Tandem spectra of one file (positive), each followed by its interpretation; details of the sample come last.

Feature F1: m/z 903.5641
492.2503;1[C28H34N3O5+] 519.2405;3 520.2452;10[C29H34N3O6+] 521.2478;2 548.2784;1[C36H38NO4+] 575.2672;4 593.2770;2[C35H37N4O5+] 606.2831;16[C38H40NO6+] 607.2851;4 903.5635;100[C55H75N4O7+ (precursor)].
-> Tentative composition C55H75N4O7+. The call may need more than this one scan. Retention 20.0 min.

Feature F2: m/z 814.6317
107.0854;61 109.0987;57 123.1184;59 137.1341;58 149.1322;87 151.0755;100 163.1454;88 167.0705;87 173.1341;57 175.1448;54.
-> Tentative composition C46H89NO8P+. Retention 20.0 min.

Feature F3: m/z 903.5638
460.2259;3[C32H30NO2+] 519.2342;3[C29H33N3O6+•] 520.2475;12[C34H34NO4+] 521.2460;2 548.2772;3 575.2656;6[C35H35N4O4+] 593.2723;2 606.2830;24[C38H40NO6+] 607.2836;5 903.5649;100[C55H75N4O7+ (precursor)].
-> Tentative composition C55H75N4O7+. The call may need more than this one scan. Retention 20.0 min.

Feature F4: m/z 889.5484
551.2328;30 610.2428;15[C34H34N4O7+•] 611.2491;100[C34H35N4O7+] 612.2491;23.
-> C54H73N4O7+; most likely C54H72N4O7 as [M+H]+. No structure assigned. Likely class: Tetrapyrroles and derivatives. Retention 19.7 min.

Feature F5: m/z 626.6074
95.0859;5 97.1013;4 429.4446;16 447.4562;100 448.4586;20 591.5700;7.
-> Tentative composition C39H80NO4+. Another ion of the same compound would help confirm this. Much of the strong signal is not assigned to this ion. Retention 19.8 min.

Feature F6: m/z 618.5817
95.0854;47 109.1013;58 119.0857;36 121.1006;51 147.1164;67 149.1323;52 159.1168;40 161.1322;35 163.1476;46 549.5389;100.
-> Ranked ion formulas (unconfirmed): C40H76NO3+ 0.85. Under C40H76NO3+: fragments: 119.0857 C9H11+, 109.1013 C8H13+, 95.0854 C7H11+. Retention 19.8 min.

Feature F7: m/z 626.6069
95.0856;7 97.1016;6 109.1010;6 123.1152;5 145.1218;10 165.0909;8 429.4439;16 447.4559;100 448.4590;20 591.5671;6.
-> Low-mass fragments fit 109.1010 C8H13+, 97.1016 C7H13+, 95.0856 C7H11+. Ranked ion formulas (unconfirmed): C39H80NO4+ 0.18. Retention 20.0 min.

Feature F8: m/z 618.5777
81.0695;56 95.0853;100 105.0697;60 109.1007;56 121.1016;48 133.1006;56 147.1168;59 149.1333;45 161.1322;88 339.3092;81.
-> Low-mass fragments fit 109.1007 C8H13+, 105.0697 C8H9+, 95.0853 C7H11+, 81.0695 C6H9+. Retention 19.6 min.

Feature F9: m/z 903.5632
492.2551;2 519.2418;2[C34H33NO4+•] 520.2465;10 548.2807;1[C36H38NO4+] 575.2636;4[C35H35N4O4+] 576.2672;1 606.2835;15[C38H40NO6+] 607.2859;3 886.5612;2[C55H74N4O6+•] 903.5629;100[C55H75N4O7+ (precursor)].
-> Tentative composition C55H75N4O7+. The call may need more than this one scan. Retention 20.0 min.

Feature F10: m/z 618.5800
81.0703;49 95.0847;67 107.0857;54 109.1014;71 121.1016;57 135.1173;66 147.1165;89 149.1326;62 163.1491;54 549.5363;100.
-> Low-mass fragments fit 109.1014 C8H13+, 107.0857 C8H11+, 81.0703 C6H9+. Retention 19.8 min.

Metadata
Source given for the study: eudicotyledons
Instrument: Maxis II q-TOF
Preparation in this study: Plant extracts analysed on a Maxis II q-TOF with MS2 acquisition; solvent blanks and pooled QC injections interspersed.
Data set: Various plant parts
MassIVE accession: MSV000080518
